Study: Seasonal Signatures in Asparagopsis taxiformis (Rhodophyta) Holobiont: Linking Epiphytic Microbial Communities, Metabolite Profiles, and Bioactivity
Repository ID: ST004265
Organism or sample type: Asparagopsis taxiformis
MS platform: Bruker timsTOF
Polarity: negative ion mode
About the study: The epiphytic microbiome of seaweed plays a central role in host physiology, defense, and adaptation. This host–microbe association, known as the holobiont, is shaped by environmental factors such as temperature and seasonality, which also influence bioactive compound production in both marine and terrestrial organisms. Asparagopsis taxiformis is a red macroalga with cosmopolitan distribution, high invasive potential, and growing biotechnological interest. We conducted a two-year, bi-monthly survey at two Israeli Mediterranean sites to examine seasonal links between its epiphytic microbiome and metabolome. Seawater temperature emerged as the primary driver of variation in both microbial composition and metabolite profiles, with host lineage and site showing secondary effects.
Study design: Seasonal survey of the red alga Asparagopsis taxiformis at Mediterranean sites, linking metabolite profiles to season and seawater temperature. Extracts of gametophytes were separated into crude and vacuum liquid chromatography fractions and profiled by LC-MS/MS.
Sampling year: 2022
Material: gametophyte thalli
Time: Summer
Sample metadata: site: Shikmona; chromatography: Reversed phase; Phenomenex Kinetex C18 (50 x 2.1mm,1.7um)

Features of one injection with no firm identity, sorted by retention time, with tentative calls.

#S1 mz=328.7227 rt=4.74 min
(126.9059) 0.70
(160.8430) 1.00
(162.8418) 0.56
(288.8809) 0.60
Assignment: Likely inorganic or metal-containing ion.

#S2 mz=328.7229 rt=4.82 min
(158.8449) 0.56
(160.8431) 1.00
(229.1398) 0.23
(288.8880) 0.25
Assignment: Likely inorganic or metal-containing ion.

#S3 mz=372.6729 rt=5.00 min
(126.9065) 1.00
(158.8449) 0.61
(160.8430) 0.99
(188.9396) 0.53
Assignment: Likely inorganic or metal-containing ion. This scan alone may not settle the call.

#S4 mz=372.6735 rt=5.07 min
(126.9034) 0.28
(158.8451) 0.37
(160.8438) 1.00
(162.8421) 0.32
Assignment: Likely inorganic or metal-containing ion. This scan alone may not settle the call.

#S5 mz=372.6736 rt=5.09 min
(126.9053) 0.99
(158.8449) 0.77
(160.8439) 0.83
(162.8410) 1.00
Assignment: Likely inorganic or metal-containing ion. This scan alone may not settle the call.

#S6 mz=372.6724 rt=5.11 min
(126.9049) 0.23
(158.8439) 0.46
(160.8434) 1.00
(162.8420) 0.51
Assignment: Likely inorganic or metal-containing ion. This scan alone may not settle the call.

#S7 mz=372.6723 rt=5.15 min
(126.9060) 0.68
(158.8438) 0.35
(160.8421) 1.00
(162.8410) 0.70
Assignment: Likely inorganic or metal-containing ion. This scan alone may not settle the call.

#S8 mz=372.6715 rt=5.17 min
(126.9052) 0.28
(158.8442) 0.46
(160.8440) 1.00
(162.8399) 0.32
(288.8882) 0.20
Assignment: Likely inorganic or metal-containing ion. This scan alone may not settle the call.
